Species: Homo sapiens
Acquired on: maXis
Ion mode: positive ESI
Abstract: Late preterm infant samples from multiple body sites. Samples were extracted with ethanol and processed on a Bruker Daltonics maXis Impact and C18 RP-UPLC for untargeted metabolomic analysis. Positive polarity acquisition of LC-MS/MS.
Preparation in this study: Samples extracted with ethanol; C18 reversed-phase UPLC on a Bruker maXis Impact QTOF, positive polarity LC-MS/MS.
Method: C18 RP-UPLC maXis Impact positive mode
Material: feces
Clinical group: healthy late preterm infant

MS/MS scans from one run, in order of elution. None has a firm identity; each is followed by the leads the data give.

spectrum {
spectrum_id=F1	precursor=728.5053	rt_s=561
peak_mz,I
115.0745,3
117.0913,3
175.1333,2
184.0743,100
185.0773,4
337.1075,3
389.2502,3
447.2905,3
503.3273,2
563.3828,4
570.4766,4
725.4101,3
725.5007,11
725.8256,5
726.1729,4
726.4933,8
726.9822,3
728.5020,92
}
Best ion formula, uncertain: C38H76KNO7P+.

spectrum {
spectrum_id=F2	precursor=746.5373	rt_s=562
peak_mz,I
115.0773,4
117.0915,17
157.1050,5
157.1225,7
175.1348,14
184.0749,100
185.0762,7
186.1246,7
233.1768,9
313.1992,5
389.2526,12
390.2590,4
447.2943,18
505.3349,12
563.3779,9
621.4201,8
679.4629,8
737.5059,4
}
Tentative formulas, best first: C47H72NO6+ (89% of fragment height).

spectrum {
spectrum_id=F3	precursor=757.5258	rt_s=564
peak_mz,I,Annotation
117.0915,3,C6H13O2+
157.1056,2,
175.1332,2,C9H19O3+
184.0742,43,
185.0765,3,
186.1250,2,C11H17NNa+
233.1758,2,
331.2114,2,
389.2538,4,
447.2960,3,
505.3368,4,
563.3749,3,
564.3795,1,
621.4216,2,
679.4684,2,
680.4670,1,
737.5078,2,
757.5259,100,C42H75N2NaO6P+ precursor
}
Best ion formula, uncertain: C42H75N2NaO6P+. Another ion of the same compound would help confirm this.

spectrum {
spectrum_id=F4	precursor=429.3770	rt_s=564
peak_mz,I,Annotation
95.0865,5,C7H11+
107.0861,4,C8H11+
109.1025,6,C8H13+
135.1178,5,C10H15+
145.1016,4,C11H13+
147.1173,6,C11H15+
157.1016,5,C12H13+
159.1177,8,C12H15+
173.1324,5,C13H17+
175.1131,16,C12H15O+
215.1451,4,C15H19O+
229.1599,5,C16H21O+
253.1970,6,
271.2079,4,C19H27O+
393.3520,9,C29H45+
411.3647,21,C29H47O+
412.3697,7,
429.3761,100,C29H49O2+ precursor
}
[M+H]+ of C29H48O2; a weak lead is CCC(CCC(C)C1CCC2C3C(=O)C=C4CC(O)CCC4(C)C3CCC12C)C(C)C or something close to it. Class: Steroids and steroid derivatives.
Ranked candidates for C29H48O2 [M+H]+: CCC(CCC(C)C1CCC2C3C(=O)C=C4CC(O)CCC4(C)C3CCC12C)C(C)C: 0.35; CCC(CCC(C)C1CCC2C3C(C=O)=C4CC(O)CCC4(C)C3CCC12C)C(C)C: 0.07; Stigmastane-3,6-dione, CCC(CCC(C)C1CCC2C3CC(=O)C4CC(=O)CCC4(C)C3CCC12C)C(C)C: 0.05; none of these: 0.53

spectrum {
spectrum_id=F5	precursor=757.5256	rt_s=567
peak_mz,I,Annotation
115.0756,1,C6H11O2+
117.0921,4,C6H13O2+
157.1040,2,
175.1341,3,C9H19O3+
184.0743,22,
185.0761,1,
186.1252,2,C11H17NNa+
215.1469,1,
233.1776,1,
331.2106,2,
389.2516,3,
447.2953,4,
505.3397,3,
563.3812,3,
621.4210,3,
679.4647,2,
737.5079,2,
757.5250,100,C42H75N2NaO6P+ precursor
}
Best ion formula, uncertain: C42H75N2NaO6P+. Another ion of the same compound would help confirm this.

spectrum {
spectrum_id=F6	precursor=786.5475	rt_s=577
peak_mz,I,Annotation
117.0918,3,C6H13O2+
157.1061,2,
157.1194,1,
175.1343,3,C9H19O3+
184.0741,21,
186.1253,3,C11H17NNa+
233.1750,2,C12H25O4+
313.2017,1,
389.2545,3,
447.2954,5,
505.3386,4,
563.3798,4,
621.4222,4,
679.4665,3,
737.5079,3,
738.5152,1,C43H74NNaO5P+
784.5861,2,
786.5465,100,C44H78NNaO7P+ precursor
}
Best ion formula, uncertain: C44H78NNaO7P+. Another ion of the same compound would help confirm this.

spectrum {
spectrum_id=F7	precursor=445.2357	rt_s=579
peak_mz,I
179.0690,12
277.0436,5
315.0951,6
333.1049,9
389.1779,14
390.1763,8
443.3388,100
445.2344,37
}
Best ion formula, uncertain: C20H39NaO7P+. Much of the strong signal is not assigned to this ion.

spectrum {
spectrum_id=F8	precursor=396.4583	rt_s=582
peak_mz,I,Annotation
115.9637,2,
145.0985,4,
159.1191,3,
256.3017,3,C17H38N+
284.3321,11,C19H42N+
285.3347,3,
396.4592,100,C27H58N+ precursor
}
Best ion formula, uncertain: C27H58N+.
Ranked candidates: decyl-methyl-dioctylazanium, CCCCCCCCCC[N+](C)(CCCCCCCC)CCCCCCCC as [M]+: 0.30; trioctyl(propyl)azanium, CCCCCCCC[N+](CCC)(CCCCCCCC)CCCCCCCC as [M]+: 0.05; N-(2-ethylhexyl)-3,7-dimethyl-N-nonyloctan-1-amine, CCCCCCCCCN(CCC(C)CCCC(C)C)CC(CC)CCCC as [M+H]+: 0.04; none of these: 0.61

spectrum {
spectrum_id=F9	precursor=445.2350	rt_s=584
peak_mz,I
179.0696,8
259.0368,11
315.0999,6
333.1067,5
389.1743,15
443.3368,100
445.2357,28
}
Best ion formula, uncertain: C20H39NaO7P+. Much of the strong signal is not assigned to this ion.

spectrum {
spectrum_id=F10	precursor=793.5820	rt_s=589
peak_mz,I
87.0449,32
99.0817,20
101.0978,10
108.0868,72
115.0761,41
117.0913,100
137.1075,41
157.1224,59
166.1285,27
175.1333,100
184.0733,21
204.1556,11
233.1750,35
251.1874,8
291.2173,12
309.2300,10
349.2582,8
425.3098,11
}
Low-mass fragments fit 87.0449 C4H7O2+.

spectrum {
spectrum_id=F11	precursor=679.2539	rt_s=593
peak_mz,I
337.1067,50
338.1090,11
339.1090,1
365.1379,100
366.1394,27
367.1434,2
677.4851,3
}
Tentative formulas, best first: C40H39O10+ (95% of fragment height).

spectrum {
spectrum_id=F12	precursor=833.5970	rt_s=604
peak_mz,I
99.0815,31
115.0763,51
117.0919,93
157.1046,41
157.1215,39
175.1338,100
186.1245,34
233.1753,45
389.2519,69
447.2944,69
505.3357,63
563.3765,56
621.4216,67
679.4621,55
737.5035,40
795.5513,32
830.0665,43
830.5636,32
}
No confident match or formula.

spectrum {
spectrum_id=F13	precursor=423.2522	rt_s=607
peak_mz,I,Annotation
134.9847,10,C3H4O4P+
152.9948,48,C3H6O5P+
162.9786,30,C4H4O5P+
180.9905,100,C4H6O6P+
198.9994,12,C4H8O7P+
421.2389,7,
}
Ion C20H40O7P+, likely [M+H]+ of C20H39O7P; structure open. This scan alone may not settle the call.
Ranked candidates for C20H39O7P [M+H]+: dibutyl 2-dibutoxyphosphorylbutanedioate, CCCCOC(=O)CC(C(=O)OCCCC)P(=O)(OCCCC)OCCCC: 0.30; (1,4-dioctoxy-1,4-dioxobutan-2-yl)phosphonic acid, CCCCCCCCOC(=O)CC(C(=O)OCCCCCCCC)P(=O)(O)O: 0.11; none of these: 0.59

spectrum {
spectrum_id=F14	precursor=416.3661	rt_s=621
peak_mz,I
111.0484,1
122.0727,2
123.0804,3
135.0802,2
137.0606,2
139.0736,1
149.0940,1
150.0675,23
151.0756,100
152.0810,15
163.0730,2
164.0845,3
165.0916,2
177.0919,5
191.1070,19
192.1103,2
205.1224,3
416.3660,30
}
Tentative formulas, best first: C24H51NO2P+ (78% of fragment height); C26H46N3O+ (88% of fragment height).

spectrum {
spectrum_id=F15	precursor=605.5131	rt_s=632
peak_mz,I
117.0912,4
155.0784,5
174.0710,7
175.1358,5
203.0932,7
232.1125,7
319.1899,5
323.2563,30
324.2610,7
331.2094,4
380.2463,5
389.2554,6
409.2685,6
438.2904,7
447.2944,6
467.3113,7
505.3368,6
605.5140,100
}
Composition C36H70NaO5+; not identified further. Another ion of the same compound would help confirm this.

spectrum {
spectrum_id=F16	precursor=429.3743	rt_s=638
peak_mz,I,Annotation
135.0802,3,
136.0884,3,
137.0961,5,C9H13O+
149.0964,10,C10H13O+
163.1120,11,C11H15O+
164.0831,13,
165.0912,100,C10H13O2+
166.0951,12,
175.1119,4,C12H15O+
177.0909,14,C11H13O2+
177.1277,2,
187.1114,2,
191.1071,12,C12H15O2+
201.1263,2,
205.1224,15,C13H17O2+
219.1379,6,C14H19O2+
233.1535,4,
429.3734,12,C29H49O2+ precursor
}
Ion C29H49O2+, likely [M+H]+ of C29H48O2; structure open. Class: Prenol lipids.
Ranked candidates for C29H48O2 [M+H]+: C=C(C)CCCC(C)CCCC(C)CCCC1(C)CCc2c(C)c(O)c(C)c(C)c2O1: 0.30; C=C(C)C(CCC(C)CCCC(C)C)CCC1(C)CCc2c(C)c(O)c(C)c(C)c2O1: 0.03; none of these: 0.67

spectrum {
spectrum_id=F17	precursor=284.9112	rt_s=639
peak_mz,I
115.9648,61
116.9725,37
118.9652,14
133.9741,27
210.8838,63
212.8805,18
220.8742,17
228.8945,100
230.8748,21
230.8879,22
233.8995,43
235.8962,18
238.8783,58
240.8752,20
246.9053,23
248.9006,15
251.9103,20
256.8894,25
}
Likely inorganic or metal-containing ion.

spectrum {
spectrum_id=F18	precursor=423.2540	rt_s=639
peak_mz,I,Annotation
134.9836,10,C3H4O4P+
152.9957,39,C3H6O5P+
162.9798,27,C4H4O5P+
180.9903,100,C4H6O6P+
181.9932,6,
199.0000,11,C4H8O7P+
237.0543,5,C8H14O6P+
}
[M+H]+ of C20H39O7P; best candidate, uncertain: dibutyl 2-dibutoxyphosphorylbutanedioate, CCCCOC(=O)CC(C(=O)OCCCC)P(=O)(OCCCC)OCCCC. This scan alone may not settle the call.
Ranked candidates for C20H39O7P [M+H]+: dibutyl 2-dibutoxyphosphorylbutanedioate, CCCCOC(=O)CC(C(=O)OCCCC)P(=O)(OCCCC)OCCCC: 0.57; none of these: 0.43

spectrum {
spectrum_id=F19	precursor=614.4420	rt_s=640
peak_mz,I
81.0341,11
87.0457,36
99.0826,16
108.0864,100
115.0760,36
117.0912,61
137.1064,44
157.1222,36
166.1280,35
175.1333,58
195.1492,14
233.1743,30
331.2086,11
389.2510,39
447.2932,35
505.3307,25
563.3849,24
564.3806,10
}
Low-mass fragments fit 99.0826 C6H11O+, 87.0457 C4H7O2+.

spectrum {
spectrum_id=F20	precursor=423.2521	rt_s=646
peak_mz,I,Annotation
134.9838,9,C3H4O4P+
152.9946,49,C3H6O5P+
162.9797,34,C4H4O5P+
163.9836,6,
180.9899,100,C4H6O6P+
199.0002,18,C4H8O7P+
421.2318,4,
}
[M+H]+ of C20H39O7P; best candidate, uncertain: dibutyl 2-dibutoxyphosphorylbutanedioate, CCCCOC(=O)CC(C(=O)OCCCC)P(=O)(OCCCC)OCCCC. This scan alone may not settle the call.
Ranked candidates for C20H39O7P [M+H]+: dibutyl 2-dibutoxyphosphorylbutanedioate, CCCCOC(=O)CC(C(=O)OCCCC)P(=O)(OCCCC)OCCCC: 0.58; none of these: 0.42

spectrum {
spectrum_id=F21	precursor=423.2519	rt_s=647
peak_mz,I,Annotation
134.9841,14,C3H4O4P+
152.9952,32,C3H6O5P+
162.9800,30,C4H4O5P+
180.9896,100,C4H6O6P+
199.0000,10,C4H8O7P+
237.0531,5,C8H14O6P+
421.2134,4,
}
[M+H]+ of C20H39O7P; best candidate, uncertain: dibutyl 2-dibutoxyphosphorylbutanedioate, CCCCOC(=O)CC(C(=O)OCCCC)P(=O)(OCCCC)OCCCC. This scan alone may not settle the call.
Ranked candidates for C20H39O7P [M+H]+: dibutyl 2-dibutoxyphosphorylbutanedioate, CCCCOC(=O)CC(C(=O)OCCCC)P(=O)(OCCCC)OCCCC: 0.55; none of these: 0.45

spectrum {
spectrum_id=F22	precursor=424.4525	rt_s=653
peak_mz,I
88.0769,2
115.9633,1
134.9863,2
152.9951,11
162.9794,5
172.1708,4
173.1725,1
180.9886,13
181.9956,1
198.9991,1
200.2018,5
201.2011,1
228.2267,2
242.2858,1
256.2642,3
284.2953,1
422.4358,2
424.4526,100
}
Composition C28H58NO+; not identified further. This scan alone may not settle the call.

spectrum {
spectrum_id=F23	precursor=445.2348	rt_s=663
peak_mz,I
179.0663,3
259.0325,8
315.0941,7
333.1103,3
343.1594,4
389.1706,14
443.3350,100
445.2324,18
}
Best ion formula, uncertain: C20H39NaO7P+. Much of the strong signal is not assigned to this ion.

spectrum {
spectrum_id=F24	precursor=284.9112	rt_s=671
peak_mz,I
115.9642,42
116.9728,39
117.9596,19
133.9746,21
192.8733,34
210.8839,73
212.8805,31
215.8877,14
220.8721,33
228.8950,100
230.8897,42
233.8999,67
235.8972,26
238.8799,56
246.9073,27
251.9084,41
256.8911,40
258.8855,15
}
Likely inorganic or metal-containing ion.

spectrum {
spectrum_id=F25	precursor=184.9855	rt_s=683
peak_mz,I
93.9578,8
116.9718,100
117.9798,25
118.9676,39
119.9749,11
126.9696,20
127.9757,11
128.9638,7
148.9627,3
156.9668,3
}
Likely inorganic or metal-containing ion.
